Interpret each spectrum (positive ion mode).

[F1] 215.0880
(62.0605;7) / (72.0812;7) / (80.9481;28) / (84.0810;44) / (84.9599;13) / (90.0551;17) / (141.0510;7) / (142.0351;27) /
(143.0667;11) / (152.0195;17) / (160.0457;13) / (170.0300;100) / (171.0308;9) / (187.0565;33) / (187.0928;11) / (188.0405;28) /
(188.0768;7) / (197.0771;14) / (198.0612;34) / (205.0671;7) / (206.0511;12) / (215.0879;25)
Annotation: Losses from the precursor: NH3 to 198.0612, H2O to 197.0771, C2H4 to 187.0565, C2H7N to 170.0300. Formula: undetermined. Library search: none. Elutes at 14 s.

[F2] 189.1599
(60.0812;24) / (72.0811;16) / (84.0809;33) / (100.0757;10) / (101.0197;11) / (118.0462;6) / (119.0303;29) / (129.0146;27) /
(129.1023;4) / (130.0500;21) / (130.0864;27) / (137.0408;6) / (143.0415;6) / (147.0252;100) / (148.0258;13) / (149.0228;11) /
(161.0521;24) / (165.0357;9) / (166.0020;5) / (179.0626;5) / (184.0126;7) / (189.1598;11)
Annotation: Losses from the precursor: C3H9N to 130.0864. Ion formula probably C9H21N2O2+. Much of the strong signal is not assigned to this ion. Elutes at 14 s.

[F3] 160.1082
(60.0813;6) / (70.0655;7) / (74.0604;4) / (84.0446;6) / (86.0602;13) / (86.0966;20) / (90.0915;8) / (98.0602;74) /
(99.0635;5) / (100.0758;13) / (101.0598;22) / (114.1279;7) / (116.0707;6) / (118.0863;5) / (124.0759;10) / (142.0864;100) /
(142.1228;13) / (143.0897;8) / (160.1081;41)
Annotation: Fragment formulas: 101.0598 C5H9O2+, 98.0602 C5H8NO+. C6H14N3O2+; most likely C6H13N3O2 as [M+H]+. No structure assigned. Elutes at 20 s.
Candidates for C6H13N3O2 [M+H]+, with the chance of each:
  14% delta-guanidinovaleric acid, N=C(N)NCCCCC(=O)O
  86% other

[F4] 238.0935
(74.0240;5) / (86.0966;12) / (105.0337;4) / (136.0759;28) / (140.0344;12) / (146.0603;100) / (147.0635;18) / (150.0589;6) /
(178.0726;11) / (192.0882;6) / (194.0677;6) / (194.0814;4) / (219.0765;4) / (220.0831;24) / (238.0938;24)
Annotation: Losses from the precursor: H2O to 220.0831, C2H4O2 to 178.0726. Low-mass fragments fit 136.0759 C8H10NO+, 86.0966 C5H12N+. Possible markers: 136.0759 (tyrosine immonium). Formula: undetermined. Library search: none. Elutes at 21 s.

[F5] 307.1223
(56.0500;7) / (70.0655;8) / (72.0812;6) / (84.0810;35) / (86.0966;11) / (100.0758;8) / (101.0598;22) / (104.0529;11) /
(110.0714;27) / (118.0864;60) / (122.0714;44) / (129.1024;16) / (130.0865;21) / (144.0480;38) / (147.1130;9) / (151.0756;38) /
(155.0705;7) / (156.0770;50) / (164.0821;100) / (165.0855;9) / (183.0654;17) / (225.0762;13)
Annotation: C14H19N4O2S+; most likely C14H19N4O2S as [M]+. No structure assigned. This scan alone may not settle the call. Elutes at 26 s.
Candidates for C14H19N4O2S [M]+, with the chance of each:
  13% CC(=O)Nc1nc(C)ncc1C[n+]1csc(CCO)c1C (in silico)
  7% CC(=O)OCCc1sc[n+](Cc2cnc(C)nc2N)c1C
  4% CC(=O)Nc1ccc(C[n+]2csc(CCO)c2C)c(N)n1
  76% other

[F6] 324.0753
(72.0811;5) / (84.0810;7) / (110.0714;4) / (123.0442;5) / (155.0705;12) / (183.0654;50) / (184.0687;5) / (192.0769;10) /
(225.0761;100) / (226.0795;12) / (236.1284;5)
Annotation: Low-mass fragments fit 155.0705 C8H11O3+, 123.0442 C7H7O2+, 84.0810 C5H10N+. Formula: undetermined. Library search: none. Elutes at 27 s.

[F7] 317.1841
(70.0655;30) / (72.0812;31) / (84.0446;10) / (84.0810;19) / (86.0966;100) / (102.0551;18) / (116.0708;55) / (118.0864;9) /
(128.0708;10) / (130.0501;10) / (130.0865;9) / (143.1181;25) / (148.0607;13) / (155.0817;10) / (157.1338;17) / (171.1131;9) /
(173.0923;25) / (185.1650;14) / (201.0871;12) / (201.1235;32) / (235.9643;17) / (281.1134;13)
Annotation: Low-mass fragments fit 173.0923 C7H13N2O3+, 116.0708 C5H10NO2+, 86.0966 C5H12N+, 72.0812 C4H10N+, 70.0655 C4H8N+. Possible markers: 86.0966 (leucine or isoleucine immonium), 70.0655 (proline immonium). Formula: undetermined. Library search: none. Elutes at 29 s.

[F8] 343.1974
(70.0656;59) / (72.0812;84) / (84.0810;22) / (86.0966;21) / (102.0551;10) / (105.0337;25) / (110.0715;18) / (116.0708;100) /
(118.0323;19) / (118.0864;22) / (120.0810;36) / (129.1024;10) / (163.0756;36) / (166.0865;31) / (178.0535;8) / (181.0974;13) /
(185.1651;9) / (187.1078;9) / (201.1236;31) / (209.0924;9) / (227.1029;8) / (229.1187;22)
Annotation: Low-mass fragments fit 166.0865 C9H12NO2+, 120.0810 C8H10N+, 116.0708 C5H10NO2+, 72.0812 C4H10N+, 70.0656 C4H8N+. Possible markers: 120.0810 (phenylalanine immonium), 70.0656 (proline immonium). Formula: undetermined. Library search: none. Elutes at 30 s.

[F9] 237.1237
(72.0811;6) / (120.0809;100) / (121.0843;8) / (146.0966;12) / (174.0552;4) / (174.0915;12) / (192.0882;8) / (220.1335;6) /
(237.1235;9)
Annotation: Assigned ions: 174.0915 C11H12NO+, 146.0966 C10H12N+, 120.0809 C8H10N+, 72.0811 C4H10N+. C12H17N2O3+; most likely C12H16N2O3 as [M+H]+. No structure assigned. Elutes at 37 s.

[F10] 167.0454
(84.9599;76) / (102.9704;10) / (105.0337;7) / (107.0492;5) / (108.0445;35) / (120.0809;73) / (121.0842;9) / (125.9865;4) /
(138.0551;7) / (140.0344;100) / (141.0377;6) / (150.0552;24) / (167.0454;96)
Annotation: Losses from the precursor: HCN to 140.0344. Main product ions: 140.0344 C6H6NO3+, 108.0445 C6H6NO+. C7H7N2O3+; most likely C7H6N2O3 as [M+H]+. No structure assigned. Elutes at 44 s.

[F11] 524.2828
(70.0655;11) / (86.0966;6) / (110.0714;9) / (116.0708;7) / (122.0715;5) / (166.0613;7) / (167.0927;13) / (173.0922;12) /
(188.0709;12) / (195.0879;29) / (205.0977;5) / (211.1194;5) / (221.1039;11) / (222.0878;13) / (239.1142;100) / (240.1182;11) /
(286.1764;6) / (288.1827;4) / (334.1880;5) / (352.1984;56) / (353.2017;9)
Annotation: Low-mass fragments fit 173.0922 C7H13N2O3+, 167.0927 C7H11N4O+, 116.0708 C5H10NO2+, 110.0714 C5H8N3+, 70.0655 C4H8N+. Formula: undetermined. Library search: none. Elutes at 45 s.

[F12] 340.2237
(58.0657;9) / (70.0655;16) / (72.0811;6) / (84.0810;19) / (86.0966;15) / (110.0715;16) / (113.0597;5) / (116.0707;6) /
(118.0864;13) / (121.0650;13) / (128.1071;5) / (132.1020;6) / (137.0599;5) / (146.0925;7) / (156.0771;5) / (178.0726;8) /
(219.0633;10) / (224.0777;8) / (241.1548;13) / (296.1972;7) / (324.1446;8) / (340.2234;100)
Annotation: Ion formula probably C17H30N3O4+. This ion alone may not settle the call. Elutes at 46 s.

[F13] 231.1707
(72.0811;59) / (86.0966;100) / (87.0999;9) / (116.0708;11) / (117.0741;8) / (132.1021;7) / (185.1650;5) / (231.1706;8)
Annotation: [M+H]+ of C11H22N2O3; a weak lead is ValylIsoleucine, CCC(C)C(NC(=O)C(N)C(C)C)C(=O)O or something close to it. Likely class: Carboxylic acids and derivatives. Elutes at 54 s.

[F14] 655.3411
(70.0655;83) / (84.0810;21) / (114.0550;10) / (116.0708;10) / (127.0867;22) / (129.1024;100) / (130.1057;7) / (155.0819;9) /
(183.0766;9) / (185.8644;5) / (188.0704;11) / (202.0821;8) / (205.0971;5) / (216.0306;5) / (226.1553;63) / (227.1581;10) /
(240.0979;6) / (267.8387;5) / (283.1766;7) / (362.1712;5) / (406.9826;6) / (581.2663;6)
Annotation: Fragments: 226.1553 C11H20N3O2+, 129.1024 C6H13N2O+, 70.0655 C4H8N+. C28H47N8O10+; most likely C28H46N8O10 as [M+H]+. No structure assigned. Likely class: Polypeptides. Elutes at 60 s.
Candidates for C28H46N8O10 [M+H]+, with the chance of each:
  20% CC(=O)NC(C)C(=O)NC(CO)C(=O)NCC(=O)NCC(=O)N1CCCC1C(=O)NC(CCCCN)C(=O)N1CCCC1C(=O)O (in silico)
  80% other

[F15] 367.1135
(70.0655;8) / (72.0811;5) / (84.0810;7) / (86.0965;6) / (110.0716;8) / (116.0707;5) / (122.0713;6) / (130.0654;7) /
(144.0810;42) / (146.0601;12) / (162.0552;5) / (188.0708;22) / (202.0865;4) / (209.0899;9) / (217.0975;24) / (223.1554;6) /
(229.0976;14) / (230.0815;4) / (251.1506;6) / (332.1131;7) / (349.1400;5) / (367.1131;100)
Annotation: Low-mass fragments fit 144.0810 C10H10N+, 130.0654 C9H8N+, 110.0716 C5H8N3+, 84.0810 C5H10N+, 70.0655 C4H8N+. Possible markers: 130.0654 (indole methylene), 110.0716 (histidine immonium), 84.0810 (lysine or pipecolate immonium). Formula candidates: C16H19N2O8+ 0.18. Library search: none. Elutes at 62 s.

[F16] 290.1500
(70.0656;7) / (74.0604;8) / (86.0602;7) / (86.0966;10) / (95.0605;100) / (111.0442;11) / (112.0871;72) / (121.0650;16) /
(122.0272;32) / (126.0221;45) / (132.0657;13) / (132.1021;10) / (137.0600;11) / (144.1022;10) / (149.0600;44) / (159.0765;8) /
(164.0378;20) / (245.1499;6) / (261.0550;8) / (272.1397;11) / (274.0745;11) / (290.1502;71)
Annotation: Losses from the precursor: H2O to 272.1397. Assigned ions: 112.0871 C5H10N3+, 95.0605 C5H7N2+. Ion formula probably C15H20N3O3+. Elutes at 62 s.
Candidates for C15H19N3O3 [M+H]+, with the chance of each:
  13% COc1cc(CCC(=O)NCCc2c[nH]cn2)ccc1O (in silico)
  87% other

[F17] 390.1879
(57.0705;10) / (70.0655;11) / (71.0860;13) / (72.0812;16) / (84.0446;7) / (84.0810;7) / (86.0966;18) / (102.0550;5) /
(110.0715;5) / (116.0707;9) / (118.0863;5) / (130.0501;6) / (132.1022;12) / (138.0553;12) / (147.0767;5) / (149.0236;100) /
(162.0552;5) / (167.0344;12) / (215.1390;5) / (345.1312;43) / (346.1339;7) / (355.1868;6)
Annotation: Losses from the precursor: C2H7N to 345.1312. Low-mass fragments fit 138.0553 C7H8NO2+, 132.1022 C6H14NO2+, 86.0966 C5H12N+, 72.0812 C4H10N+, 71.0860 C5H11+. Possible markers: 86.0966 (leucine or isoleucine immonium). Formula: undetermined. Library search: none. Elutes at 66 s.

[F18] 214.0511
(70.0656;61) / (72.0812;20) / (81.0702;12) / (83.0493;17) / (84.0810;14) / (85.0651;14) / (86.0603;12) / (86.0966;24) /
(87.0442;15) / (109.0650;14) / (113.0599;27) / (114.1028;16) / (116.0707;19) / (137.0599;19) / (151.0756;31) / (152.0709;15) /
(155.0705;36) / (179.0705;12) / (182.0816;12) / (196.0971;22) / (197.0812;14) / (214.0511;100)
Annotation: Likely N-acetyl-dl-methionine, CSCCC(NC(C)=O)C(=O)O (C7H13NO3S, [M+Na]+). Likely class: Carboxylic acids and derivatives. This ion alone may not settle the call. Elutes at 66 s.

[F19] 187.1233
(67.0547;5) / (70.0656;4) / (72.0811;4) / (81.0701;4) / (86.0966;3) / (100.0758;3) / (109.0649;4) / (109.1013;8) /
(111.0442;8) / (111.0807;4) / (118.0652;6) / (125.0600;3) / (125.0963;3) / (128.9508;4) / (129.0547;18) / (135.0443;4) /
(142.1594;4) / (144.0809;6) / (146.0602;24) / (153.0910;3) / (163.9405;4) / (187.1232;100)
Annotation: Ion formula probably C12H15N2+. The call may need more than this one scan. Elutes at 71 s.

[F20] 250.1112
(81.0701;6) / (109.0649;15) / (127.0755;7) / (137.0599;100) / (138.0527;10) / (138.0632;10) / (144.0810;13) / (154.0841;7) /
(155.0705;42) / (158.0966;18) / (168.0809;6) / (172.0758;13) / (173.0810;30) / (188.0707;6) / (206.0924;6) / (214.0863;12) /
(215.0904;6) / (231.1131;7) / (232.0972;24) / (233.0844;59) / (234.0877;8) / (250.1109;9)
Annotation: Losses from the precursor: NH3 to 233.0844. Fragment formulas: 233.0844 C10H17O4S+, 137.0599 C8H9O2+. Ion formula probably C10H20NO4S+. Elutes at 73 s.

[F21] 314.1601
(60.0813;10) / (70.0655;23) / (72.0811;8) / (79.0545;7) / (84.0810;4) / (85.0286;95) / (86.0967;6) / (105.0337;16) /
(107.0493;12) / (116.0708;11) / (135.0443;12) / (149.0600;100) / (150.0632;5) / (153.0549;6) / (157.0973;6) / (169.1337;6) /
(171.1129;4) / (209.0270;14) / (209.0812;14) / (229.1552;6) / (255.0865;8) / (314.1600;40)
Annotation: Main product ions: 149.0600 C9H9O2+, 85.0286 C4H5O2+, 70.0655 C4H8N+. A weak lead: CAR 8:3;O2, C15H23NO6, [M+H]+. Elutes at 74 s.

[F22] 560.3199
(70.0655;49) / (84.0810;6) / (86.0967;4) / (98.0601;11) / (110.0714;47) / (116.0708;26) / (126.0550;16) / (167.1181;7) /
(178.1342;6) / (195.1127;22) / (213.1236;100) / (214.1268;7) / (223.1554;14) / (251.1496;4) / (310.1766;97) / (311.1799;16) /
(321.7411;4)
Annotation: Main product ions: 310.1766 C15H24N3O4+, 213.1236 C10H17N2O3+. C27H42N7O6+; most likely C27H41N7O6 as [M+H]+. No structure assigned. Elutes at 78 s.

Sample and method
Sample origin: Mus musculus
MS platform: Q Exactive
Preparation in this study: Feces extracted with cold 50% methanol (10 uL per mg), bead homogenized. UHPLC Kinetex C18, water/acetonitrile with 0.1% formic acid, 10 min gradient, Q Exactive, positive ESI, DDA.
Method: C18 positive mode DDA Q Exactive
Material: feces
Study: Maternal Infant Mouse Antibiotics
Repository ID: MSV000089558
